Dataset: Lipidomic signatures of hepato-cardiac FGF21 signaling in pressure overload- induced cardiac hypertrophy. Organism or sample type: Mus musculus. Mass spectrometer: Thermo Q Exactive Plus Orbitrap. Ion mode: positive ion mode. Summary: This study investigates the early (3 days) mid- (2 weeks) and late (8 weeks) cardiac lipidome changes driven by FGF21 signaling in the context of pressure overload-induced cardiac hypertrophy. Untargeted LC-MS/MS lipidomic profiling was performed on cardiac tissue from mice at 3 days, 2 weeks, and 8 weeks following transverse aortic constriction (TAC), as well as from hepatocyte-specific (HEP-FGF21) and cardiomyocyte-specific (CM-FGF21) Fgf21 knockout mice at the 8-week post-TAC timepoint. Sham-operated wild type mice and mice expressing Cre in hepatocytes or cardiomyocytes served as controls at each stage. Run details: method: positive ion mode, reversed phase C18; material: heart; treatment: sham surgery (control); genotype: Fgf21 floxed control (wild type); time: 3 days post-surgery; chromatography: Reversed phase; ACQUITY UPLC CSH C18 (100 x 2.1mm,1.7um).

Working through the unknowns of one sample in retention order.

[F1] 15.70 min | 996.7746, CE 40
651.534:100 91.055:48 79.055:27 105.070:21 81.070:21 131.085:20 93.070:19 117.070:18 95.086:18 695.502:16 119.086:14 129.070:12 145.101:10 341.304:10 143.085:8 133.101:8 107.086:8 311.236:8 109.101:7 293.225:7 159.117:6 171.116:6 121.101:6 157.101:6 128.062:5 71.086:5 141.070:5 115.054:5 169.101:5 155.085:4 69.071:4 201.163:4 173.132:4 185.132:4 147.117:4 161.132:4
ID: By mass alone: 159.117 C12H15+, 157.101 C12H13+, 145.101 C11H13+, 143.085 C11H11+, 141.070 C11H9+, 133.101 C10H13+, 131.085 C10H11+, 129.070 C10H9+, 121.101 C9H13+, 119.086 C9H11+, 117.070 C9H9+, 109.101 C8H13+, 107.086 C8H11+, 105.070 C8H9+, 95.086 C7H11+, 93.070 C7H9+, 91.055 C7H7+, 81.070 C6H9+, 79.055 C6H7+, 71.086 C5H11+. Commonly read as 91.055 (benzyl or tropylium), though other structures fit. No formula scored well. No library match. The spectrum may be mixed.

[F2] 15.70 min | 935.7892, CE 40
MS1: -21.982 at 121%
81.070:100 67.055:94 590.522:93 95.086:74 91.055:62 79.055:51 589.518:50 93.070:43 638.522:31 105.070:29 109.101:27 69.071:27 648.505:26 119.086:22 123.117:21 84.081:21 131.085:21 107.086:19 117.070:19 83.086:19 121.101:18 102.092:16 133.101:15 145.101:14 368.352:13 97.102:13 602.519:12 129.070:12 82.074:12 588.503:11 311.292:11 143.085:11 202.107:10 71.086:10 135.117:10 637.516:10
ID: Ion formula probably C60H104NO6+. What was isolated is the M+1 isotope of that ion. Estimated probability 0.82.

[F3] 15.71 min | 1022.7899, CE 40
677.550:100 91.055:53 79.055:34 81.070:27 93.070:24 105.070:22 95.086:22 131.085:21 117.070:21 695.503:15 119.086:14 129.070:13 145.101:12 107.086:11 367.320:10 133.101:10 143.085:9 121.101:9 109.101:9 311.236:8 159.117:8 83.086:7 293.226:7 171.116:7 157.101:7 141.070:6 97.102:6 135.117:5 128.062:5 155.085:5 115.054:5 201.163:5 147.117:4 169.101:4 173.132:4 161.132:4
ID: By mass alone: 159.117 C12H15+, 157.101 C12H13+, 145.101 C11H13+, 143.085 C11H11+, 141.070 C11H9+, 135.117 C10H15+, 133.101 C10H13+, 131.085 C10H11+, 129.070 C10H9+, 121.101 C9H13+, 119.086 C9H11+, 117.070 C9H9+, 115.054 C9H7+, 109.101 C8H13+, 107.086 C8H11+, 105.070 C8H9+, 97.102 C7H13+, 95.086 C7H11+, 93.070 C7H9+, 91.055 C7H7+, 83.086 C6H11+, 81.070 C6H9+, 79.055 C6H7+. Commonly read as 91.055 (benzyl or tropylium), though other structures fit. No formula scored well. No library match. The spectrum may be mixed.

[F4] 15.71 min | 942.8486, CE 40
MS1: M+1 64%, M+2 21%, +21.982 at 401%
102.128:100 88.113:35 85.102:23[C6H13+] 74.097:10 89.116:6
ID: Ion formula probably C60H112NO6+. A better scan would help confirm this. Estimated probability 0.79.

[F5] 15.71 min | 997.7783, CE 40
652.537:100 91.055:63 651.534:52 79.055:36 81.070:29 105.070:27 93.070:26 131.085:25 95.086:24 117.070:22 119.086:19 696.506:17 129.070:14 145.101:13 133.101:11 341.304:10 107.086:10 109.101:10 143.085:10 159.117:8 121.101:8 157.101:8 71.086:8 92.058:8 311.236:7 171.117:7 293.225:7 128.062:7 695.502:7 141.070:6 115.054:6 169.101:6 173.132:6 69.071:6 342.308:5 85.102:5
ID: By mass alone: 159.117 C12H15+, 157.101 C12H13+, 145.101 C11H13+, 143.085 C11H11+, 141.070 C11H9+, 133.101 C10H13+, 131.085 C10H11+, 129.070 C10H9+, 121.101 C9H13+, 119.086 C9H11+, 117.070 C9H9+, 115.054 C9H7+, 109.101 C8H13+, 107.086 C8H11+, 105.070 C8H9+, 95.086 C7H11+, 93.070 C7H9+, 91.055 C7H7+, 85.102 C6H13+, 81.070 C6H9+, 79.055 C6H7+, 71.086 C5H11+, 69.071 C5H9+. Commonly read as 91.055 (benzyl or tropylium), though other structures fit. No formula scored well. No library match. The spectrum may be mixed.

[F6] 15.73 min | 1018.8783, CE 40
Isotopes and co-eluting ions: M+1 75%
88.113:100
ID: Ion formula probably C66H116NO6+. Likely class: Glycerolipids. Estimated probability 0.83.

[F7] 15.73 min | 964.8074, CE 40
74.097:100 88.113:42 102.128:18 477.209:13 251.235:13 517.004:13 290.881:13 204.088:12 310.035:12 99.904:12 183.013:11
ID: By mass alone: 102.128 C6H16N+, 88.113 C5H14N+, 74.097 C4H12N+. No formula scored well. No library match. The spectrum may be mixed.

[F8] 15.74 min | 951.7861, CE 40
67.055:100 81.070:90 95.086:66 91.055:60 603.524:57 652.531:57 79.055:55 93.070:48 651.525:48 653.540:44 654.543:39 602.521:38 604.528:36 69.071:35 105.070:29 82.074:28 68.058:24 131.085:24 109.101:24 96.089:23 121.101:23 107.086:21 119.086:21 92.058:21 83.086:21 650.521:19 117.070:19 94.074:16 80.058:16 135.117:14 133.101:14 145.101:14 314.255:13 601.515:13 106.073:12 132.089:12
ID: By mass alone: 145.101 C11H13+, 135.117 C10H15+, 133.101 C10H13+, 131.085 C10H11+, 121.101 C9H13+, 119.086 C9H11+, 117.070 C9H9+, 109.101 C8H13+, 107.086 C8H11+, 105.070 C8H9+, 95.086 C7H11+, 93.070 C7H9+, 91.055 C7H7+, 83.086 C6H11+, 81.070 C6H9+, 79.055 C6H7+, 69.071 C5H9+, 67.055 C5H7+. Commonly read as 91.055 (benzyl or tropylium), though other structures fit. No formula scored well. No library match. The spectrum may be mixed.

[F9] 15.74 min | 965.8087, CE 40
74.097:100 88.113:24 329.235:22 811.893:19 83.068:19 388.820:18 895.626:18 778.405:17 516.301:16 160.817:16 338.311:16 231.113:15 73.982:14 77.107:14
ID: By mass alone: 88.113 C5H14N+, 74.097 C4H12N+. No formula scored well. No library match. The spectrum may be mixed.

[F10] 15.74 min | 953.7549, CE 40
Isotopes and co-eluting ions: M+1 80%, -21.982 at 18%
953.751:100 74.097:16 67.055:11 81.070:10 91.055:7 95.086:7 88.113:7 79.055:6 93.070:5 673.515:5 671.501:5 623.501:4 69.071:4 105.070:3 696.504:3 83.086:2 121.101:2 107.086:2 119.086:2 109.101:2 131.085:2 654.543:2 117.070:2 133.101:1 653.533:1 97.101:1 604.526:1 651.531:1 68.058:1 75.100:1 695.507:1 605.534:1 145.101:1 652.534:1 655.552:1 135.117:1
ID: By mass alone: 145.101 C11H13+, 135.117 C10H15+, 133.101 C10H13+, 131.085 C10H11+, 121.101 C9H13+, 119.086 C9H11+, 117.070 C9H9+, 109.101 C8H13+, 107.086 C8H11+, 105.070 C8H9+, 97.101 C7H13+, 95.086 C7H11+, 93.070 C7H9+, 91.055 C7H7+, 88.113 C5H14N+, 83.086 C6H11+, 81.070 C6H9+, 79.055 C6H7+, 74.097 C4H12N+, 69.071 C5H9+, 67.055 C5H7+. Commonly read as 91.055 (benzyl or tropylium), though other structures fit. No formula scored well. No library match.

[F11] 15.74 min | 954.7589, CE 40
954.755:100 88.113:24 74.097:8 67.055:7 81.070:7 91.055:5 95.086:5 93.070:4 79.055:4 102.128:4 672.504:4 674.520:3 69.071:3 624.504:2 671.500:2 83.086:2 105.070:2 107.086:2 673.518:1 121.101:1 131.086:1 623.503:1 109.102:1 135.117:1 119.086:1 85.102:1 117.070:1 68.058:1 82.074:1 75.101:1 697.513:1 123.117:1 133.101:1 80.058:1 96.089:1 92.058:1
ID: Ion formula probably C61H102NaO6+. What was isolated is the M+1 isotope of that ion. The spectrum may be mixed.

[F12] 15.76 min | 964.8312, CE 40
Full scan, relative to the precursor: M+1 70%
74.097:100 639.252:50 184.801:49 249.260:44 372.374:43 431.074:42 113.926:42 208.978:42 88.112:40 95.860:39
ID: Ion formula probably C62H110NO6+.

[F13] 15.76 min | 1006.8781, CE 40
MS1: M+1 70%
102.128:100 85.102:16[C6H13+] 74.097:4
ID: Ion formula probably C65H116NO6+. Estimated probability 0.79.

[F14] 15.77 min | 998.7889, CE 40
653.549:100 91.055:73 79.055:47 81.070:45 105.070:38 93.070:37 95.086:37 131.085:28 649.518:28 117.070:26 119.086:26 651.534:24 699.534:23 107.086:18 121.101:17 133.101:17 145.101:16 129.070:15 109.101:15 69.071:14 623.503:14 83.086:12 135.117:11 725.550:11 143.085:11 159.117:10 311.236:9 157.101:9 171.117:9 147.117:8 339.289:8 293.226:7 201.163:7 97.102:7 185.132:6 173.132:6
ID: By mass alone: 159.117 C12H15+, 157.101 C12H13+, 147.117 C11H15+, 145.101 C11H13+, 143.085 C11H11+, 135.117 C10H15+, 133.101 C10H13+, 131.085 C10H11+, 129.070 C10H9+, 121.101 C9H13+, 119.086 C9H11+, 117.070 C9H9+, 109.101 C8H13+, 107.086 C8H11+, 105.070 C8H9+, 97.102 C7H13+, 95.086 C7H11+, 93.070 C7H9+, 91.055 C7H7+, 83.086 C6H11+, 81.070 C6H9+, 79.055 C6H7+, 69.071 C5H9+. Commonly read as 91.055 (benzyl or tropylium), though other structures fit. No formula scored well. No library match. The spectrum may be mixed.

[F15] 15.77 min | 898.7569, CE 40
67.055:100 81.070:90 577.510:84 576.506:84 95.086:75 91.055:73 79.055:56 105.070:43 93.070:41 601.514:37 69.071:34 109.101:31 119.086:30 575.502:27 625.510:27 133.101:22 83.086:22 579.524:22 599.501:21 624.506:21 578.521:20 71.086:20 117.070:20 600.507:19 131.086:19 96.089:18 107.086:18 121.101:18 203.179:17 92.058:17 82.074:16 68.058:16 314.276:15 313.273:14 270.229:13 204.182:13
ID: By mass alone: 133.101 C10H13+, 131.086 C10H11+, 121.101 C9H13+, 119.086 C9H11+, 117.070 C9H9+, 109.101 C8H13+, 107.086 C8H11+, 105.070 C8H9+, 95.086 C7H11+, 93.070 C7H9+, 91.055 C7H7+, 83.086 C6H11+, 81.070 C6H9+, 79.055 C6H7+, 71.086 C5H11+, 69.071 C5H9+, 67.055 C5H7+. Commonly read as 91.055 (benzyl or tropylium), though other structures fit. No formula scored well. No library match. The spectrum may be mixed.

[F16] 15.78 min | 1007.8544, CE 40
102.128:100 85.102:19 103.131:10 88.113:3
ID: By mass alone: 102.128 C6H16N+, 85.102 C6H13+. No formula scored well. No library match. The spectrum may be mixed.
